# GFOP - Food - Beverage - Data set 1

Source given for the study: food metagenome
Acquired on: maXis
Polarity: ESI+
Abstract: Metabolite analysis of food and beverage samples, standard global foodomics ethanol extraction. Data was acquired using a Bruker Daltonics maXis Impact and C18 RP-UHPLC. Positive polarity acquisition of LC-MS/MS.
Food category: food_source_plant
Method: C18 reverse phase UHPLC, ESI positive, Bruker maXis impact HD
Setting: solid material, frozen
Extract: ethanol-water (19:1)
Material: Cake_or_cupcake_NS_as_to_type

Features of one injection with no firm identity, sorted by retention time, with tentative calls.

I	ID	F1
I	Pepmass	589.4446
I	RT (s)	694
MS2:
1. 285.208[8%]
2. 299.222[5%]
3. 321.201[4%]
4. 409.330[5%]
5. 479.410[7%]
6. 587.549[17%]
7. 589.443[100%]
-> Tentative composition C34H62NaO6+.

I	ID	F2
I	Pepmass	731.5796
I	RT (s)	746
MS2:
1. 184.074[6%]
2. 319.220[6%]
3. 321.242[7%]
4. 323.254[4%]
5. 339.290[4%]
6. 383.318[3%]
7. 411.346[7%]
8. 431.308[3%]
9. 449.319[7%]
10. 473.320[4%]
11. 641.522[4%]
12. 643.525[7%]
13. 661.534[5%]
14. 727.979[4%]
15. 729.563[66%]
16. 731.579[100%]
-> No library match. Tentative formulas, best first: C40H79N2O9+ 0.19.

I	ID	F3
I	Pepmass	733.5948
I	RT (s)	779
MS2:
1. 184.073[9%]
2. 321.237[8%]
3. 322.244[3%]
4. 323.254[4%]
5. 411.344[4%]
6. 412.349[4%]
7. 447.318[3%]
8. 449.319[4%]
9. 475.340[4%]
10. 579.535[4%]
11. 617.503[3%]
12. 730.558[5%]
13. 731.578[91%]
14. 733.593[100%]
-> Tentative composition C45H81O7+. Another ion of the same compound would help confirm this.
